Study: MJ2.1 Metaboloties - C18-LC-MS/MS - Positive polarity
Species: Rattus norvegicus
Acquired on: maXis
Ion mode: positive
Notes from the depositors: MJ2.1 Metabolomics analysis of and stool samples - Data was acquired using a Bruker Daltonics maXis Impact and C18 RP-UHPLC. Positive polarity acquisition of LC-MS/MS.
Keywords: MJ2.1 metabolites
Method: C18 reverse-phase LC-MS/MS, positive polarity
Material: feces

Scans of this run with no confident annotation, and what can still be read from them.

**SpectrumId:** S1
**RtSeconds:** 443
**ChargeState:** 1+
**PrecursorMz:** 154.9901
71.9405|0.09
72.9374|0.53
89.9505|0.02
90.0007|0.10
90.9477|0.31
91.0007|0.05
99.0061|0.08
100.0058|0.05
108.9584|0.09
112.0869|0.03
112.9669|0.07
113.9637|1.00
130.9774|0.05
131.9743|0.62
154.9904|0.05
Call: Likely inorganic or metal-containing ion.

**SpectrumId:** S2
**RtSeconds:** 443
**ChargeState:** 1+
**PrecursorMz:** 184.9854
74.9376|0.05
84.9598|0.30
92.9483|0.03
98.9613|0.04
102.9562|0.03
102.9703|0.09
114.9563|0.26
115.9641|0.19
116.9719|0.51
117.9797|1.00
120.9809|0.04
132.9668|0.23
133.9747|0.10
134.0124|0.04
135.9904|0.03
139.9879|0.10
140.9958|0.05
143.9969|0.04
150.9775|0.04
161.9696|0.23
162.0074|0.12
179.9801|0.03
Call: Likely inorganic or metal-containing ion.

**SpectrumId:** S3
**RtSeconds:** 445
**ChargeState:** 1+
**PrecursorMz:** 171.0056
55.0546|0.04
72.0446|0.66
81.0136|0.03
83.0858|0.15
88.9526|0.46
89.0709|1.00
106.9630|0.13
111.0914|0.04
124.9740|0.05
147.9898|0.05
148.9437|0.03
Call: Unknown.

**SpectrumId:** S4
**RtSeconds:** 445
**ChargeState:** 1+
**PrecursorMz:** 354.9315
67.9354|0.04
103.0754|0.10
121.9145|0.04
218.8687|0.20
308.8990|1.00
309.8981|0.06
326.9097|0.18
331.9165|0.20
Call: Likely inorganic or metal-containing ion.

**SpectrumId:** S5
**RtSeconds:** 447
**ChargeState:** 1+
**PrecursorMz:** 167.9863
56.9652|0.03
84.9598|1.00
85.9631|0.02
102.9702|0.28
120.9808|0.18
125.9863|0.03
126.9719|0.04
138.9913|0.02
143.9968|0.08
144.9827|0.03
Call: Likely inorganic or metal-containing ion.

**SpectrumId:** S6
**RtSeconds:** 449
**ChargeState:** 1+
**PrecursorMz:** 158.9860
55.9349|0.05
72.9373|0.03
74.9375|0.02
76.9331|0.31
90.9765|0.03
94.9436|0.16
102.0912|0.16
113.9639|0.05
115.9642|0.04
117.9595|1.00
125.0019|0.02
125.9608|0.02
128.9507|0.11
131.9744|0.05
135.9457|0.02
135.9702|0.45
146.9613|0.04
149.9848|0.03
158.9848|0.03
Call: Likely inorganic or metal-containing ion.

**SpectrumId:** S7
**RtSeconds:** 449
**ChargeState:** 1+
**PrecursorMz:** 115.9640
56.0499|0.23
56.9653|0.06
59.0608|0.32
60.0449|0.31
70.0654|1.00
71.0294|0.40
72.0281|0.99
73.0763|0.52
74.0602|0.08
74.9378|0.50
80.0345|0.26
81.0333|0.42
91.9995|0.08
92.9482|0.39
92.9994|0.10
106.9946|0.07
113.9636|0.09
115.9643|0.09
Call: No annotation.

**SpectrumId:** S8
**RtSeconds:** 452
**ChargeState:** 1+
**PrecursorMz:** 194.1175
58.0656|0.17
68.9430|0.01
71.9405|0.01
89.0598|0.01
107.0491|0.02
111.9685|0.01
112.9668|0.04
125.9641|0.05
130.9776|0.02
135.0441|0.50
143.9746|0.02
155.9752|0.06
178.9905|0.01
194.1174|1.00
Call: Tentative composition C11H16NO2+. The call may need more than this one scan.
Chance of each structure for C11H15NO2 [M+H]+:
Butyl 4-aminobenzoate, CCCCOC(=O)c1ccc(N)cc1, p=0.26
pentyl pyridine-4-carboxylate, CCCCCOC(=O)c1ccncc1, p=0.03
other, p=0.71
Fragment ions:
58.0656: C3H8N+
135.0441: C8H7O2+ (loss of C3H9N)
194.1174: precursor

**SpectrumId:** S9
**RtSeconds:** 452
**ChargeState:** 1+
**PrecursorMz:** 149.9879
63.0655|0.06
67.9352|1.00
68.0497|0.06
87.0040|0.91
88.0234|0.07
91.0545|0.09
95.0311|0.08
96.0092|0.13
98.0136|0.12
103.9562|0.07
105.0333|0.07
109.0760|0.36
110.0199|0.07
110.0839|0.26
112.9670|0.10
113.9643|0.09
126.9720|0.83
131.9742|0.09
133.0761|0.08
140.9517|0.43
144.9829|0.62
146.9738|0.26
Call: Not annotated.

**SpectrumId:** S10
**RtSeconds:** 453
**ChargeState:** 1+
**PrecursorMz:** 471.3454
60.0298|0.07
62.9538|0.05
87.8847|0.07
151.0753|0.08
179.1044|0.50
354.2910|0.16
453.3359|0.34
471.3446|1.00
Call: Tentative composition C28H48NaO4+. Another ion of the same compound would help confirm this.
Fragment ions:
151.0753: C9H11O2+
179.1044: C9H16NaO2+
453.3359: C28H46NaO3+ (loss of H2O)
471.3446: precursor

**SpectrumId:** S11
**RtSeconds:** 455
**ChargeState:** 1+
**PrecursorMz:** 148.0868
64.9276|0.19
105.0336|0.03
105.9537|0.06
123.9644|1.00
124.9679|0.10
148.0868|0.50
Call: Tentative composition C8H10N3+. Another ion of the same compound would help confirm this. Much of the strong signal is not assigned to this ion.

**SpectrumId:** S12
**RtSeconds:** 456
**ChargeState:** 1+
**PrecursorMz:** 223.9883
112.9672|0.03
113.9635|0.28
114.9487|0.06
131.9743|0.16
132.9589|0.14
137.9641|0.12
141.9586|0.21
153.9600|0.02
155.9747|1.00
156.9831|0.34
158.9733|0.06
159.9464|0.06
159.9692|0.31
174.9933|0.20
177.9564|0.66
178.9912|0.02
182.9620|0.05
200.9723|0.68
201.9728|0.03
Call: Likely inorganic or metal-containing ion.

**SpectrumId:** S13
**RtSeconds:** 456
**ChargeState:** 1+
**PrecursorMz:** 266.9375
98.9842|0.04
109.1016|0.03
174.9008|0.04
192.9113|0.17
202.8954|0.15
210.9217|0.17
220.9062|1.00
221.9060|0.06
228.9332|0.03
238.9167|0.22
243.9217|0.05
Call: Likely inorganic or metal-containing ion.

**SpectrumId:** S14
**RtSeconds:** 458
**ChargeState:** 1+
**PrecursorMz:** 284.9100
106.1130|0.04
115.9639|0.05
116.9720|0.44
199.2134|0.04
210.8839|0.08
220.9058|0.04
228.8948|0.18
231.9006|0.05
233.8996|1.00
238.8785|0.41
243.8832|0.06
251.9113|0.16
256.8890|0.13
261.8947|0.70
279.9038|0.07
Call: Likely inorganic or metal-containing ion.

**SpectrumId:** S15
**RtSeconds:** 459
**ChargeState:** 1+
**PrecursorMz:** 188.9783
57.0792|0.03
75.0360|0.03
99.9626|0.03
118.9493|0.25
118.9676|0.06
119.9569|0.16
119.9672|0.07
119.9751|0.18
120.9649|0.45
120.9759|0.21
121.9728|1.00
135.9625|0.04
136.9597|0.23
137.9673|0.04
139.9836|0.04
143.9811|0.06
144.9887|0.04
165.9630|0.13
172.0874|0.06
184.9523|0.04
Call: Likely inorganic or metal-containing ion.
